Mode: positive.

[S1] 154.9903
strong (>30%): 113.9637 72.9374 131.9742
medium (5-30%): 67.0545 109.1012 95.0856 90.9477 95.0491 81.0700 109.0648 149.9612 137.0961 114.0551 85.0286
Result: Probably not a sample metabolite as such: iron adduct ion, FeC4H7N2O+. (p = 0.95). Elutes at 0.1 min.

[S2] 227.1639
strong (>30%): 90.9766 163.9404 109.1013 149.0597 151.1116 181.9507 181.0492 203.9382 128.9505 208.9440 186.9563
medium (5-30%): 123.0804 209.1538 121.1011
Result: Ion C13H23O3+, likely [M+H]+ of C13H22O3; structure open. Elutes at 0.2 min.

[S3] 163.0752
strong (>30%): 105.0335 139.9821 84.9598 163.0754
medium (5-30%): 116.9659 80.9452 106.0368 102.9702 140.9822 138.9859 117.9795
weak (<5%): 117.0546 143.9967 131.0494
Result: Composition C10H11O2+; not identified further. May be an in-source fragment. Much of the strong signal is not assigned to this ion. Elutes at 0.2 min.

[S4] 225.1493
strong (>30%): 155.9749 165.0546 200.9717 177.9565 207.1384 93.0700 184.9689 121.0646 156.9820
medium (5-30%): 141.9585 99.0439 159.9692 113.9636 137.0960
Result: Composition C13H21O3+; not identified further. This scan alone may not settle the call. Much of the strong signal is not assigned to this ion. Elutes at 0.2 min.

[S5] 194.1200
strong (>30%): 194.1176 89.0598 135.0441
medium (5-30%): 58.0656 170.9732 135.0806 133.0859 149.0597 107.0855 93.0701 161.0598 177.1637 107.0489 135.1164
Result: Ion C11H16NO2+, likely [M+H]+ of C11H15NO2; structure open. (p = 0.85). Elutes at 0.2 min.
Assigned peaks: 194.1176 = precursor | 149.0597 = C9H9O2+ | 135.1164 = C10H15+ | 135.0806 = C9H11O+ | 135.0441 = C8H7O2+ | 107.0855 = C8H11+ | 107.0489 = C7H7O+ | 93.0701 = C7H9+ | 58.0656 = C3H8N+

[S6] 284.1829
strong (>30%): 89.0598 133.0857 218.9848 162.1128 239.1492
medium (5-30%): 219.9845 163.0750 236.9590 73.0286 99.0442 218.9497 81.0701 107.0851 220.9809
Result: Low-mass fragments fit 162.1128 C7H16NO3+, 89.0598 C4H9O2+, 81.0701 C6H9+, 73.0286 C3H5O2+. Possible markers: 89.0598 (polyethylene glycol unit). Elutes at 0.2 min.

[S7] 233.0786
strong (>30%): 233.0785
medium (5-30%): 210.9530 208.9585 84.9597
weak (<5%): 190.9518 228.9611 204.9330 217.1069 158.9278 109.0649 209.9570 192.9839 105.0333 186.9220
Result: Composition C11H14NaO4+; not identified further. Another ion of the same compound would help confirm this. Elutes at 0.2 min.

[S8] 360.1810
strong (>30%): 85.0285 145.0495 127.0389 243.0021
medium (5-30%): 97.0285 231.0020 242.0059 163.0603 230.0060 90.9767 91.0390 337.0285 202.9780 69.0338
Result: [M+NH4]+ of C20H22O5; a weak lead is Di(propylene glycol) dibenzoate, CC(COCC(C)OC(=O)c1ccccc1)OC(=O)c1ccccc1 or something close to it. Class: Benzene and substituted derivatives. This scan alone may not settle the call. (p = 0.61). Elutes at 0.2 min.
Ranked candidates for C20H22O5 [M+NH4]+: Di(propylene glycol) dibenzoate, CC(COCC(C)OC(=O)c1ccccc1)OC(=O)c1ccccc1, p=0.29 | 2-(2-benzoyloxypropoxy)propyl benzoate, CC(COC(=O)c1ccccc1)OCC(C)OC(=O)c1ccccc1, p=0.15 | 2-(1-benzoyloxypropan-2-yloxy)propyl benzoate, CC(COC(=O)c1ccccc1)OC(C)COC(=O)c1ccccc1, p=0.08 | 3-(3-benzoyloxypropoxy)propyl benzoate, O=C(OCCCOCCCOC(=O)c1ccccc1)c1ccccc1, p=0.04 | not listed, p=0.44
Assigned peaks: 163.0603 = C6H11O5+ | 145.0495 = C6H9O4+ | 127.0389 = C6H7O3+ | 97.0285 = C5H5O2+ | 91.0390 = C3H7O3+ | 85.0285 = C4H5O2+ | 69.0338 = C4H5O+

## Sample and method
Source: Homo sapiens
MS platform: Q Exactive
Method: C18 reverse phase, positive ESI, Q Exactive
Material: arm skin swab
Extract: ethanol-water (9:1)
Time: day 6
